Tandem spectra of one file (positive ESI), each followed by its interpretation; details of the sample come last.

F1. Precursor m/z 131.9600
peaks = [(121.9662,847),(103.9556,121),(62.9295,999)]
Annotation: Reads as inorganic or metal-containing ion. Estimated probability 0.80. tR 794 s.

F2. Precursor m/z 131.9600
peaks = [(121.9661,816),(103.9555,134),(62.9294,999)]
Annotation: Reads as inorganic or metal-containing ion. Estimated probability 0.80. tR 824 s.

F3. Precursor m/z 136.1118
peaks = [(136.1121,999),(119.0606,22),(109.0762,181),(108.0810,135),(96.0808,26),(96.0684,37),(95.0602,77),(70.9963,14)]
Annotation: The ion is C9H14N+. tR 812 s.

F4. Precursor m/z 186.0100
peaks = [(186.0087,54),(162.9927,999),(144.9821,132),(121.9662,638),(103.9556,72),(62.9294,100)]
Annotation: Reads as inorganic or metal-containing ion. Estimated probability 0.80. tR 828 s.

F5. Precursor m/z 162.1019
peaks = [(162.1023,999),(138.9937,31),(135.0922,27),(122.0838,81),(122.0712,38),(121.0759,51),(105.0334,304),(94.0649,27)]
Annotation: Best ion formula, uncertain: C9H12N3+. A better scan would help confirm this. tR 817 s.

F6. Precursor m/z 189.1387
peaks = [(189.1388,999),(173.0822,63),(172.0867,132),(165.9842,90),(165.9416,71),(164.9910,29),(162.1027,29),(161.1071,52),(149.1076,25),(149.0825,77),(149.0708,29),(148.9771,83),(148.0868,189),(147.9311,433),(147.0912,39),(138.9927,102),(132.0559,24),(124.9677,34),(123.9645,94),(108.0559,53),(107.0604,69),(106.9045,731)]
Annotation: Small ions: 161.1071 C10H13N2+, 147.0912 C9H11N2+, 107.0604 C6H7N2+. tR 829 s.

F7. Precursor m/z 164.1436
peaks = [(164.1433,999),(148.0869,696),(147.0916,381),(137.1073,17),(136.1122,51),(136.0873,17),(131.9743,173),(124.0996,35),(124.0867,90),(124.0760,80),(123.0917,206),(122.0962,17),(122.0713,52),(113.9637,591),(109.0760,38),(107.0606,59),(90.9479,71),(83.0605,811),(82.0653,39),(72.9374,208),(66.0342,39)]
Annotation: Small ions: 136.1122 C9H14N+. tR 825 s.

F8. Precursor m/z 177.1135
peaks = [(177.1141,999,"C9H13N4+ precursor"),(137.0946,82,"C7H11N3+•"),(136.0871,328,"C7H10N3+"),(119.0495,83),(110.0573,64),(90.0165,81),(88.0220,95)]
Annotation: Best ion formula, uncertain: C9H13N4+. Estimated probability 0.73. tR 803 s.

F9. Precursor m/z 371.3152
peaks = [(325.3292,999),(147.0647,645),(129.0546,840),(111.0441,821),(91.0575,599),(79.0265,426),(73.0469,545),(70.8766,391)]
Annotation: Best ion formula, uncertain: C22H43O4+. tR 796 s.

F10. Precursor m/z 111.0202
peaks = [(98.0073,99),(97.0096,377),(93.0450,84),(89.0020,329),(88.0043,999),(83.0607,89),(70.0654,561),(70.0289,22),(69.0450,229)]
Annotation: No confident match or formula. tR 788 s.

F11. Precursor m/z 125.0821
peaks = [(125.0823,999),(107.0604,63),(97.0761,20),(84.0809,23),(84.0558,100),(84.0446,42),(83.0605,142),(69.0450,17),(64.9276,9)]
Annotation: Small ions: 97.0761 C5H9N2+, 84.0809 C5H10N+, 84.0558 C3H6N3+, 84.0446 C4H6NO+, 83.0605 C4H7N2+, 69.0450 C3H5N2+. Commonly read as 84.0809 (lysine or pipecolate immonium), 84.0446 (glutamate or glutamine fragment), though other structures fit. tR 828 s.

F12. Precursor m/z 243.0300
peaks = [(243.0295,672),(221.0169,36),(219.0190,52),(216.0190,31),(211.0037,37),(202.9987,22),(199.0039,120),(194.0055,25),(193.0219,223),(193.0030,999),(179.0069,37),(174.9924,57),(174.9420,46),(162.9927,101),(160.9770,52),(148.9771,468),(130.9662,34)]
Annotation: Reads as metal adduct ion. Estimated probability 0.58. tR 828 s.

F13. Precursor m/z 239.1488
peaks = [(239.1516,33,"C10H23O6+ precursor"),(221.2012,32),(207.1500,26),(180.0379,31),(177.1133,24),(150.0849,23),(133.0861,387,"C6H13O3+"),(89.0598,999,"C4H9O2+"),(87.9771,25),(69.0452,34)]
Annotation: [M+H]+ of C10H22O6; probably pentaethylene glycol, OCCOCCOCCOCCOCCO or a near isomer. Class: Organooxygen compounds. Estimated probability 0.82. tR 821 s.
Chance of each structure for C10H22O6 [M+H]+: pentaethylene glycol, OCCOCCOCCOCCOCCO: 44%; none of these: 56%

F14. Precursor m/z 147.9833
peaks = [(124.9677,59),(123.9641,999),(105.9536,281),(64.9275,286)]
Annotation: Reads as inorganic or metal-containing ion. Estimated probability 0.80. tR 828 s.

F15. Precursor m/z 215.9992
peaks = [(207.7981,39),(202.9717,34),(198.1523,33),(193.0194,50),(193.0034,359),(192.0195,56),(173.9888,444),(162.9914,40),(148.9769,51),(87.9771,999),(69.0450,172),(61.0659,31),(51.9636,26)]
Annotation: Neutral losses: C2H2O to 173.9888. tR 812 s.

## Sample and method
MS platform: Q Exactive
Run type: blank
Project: ABX 3D Mouse Plates 22-28
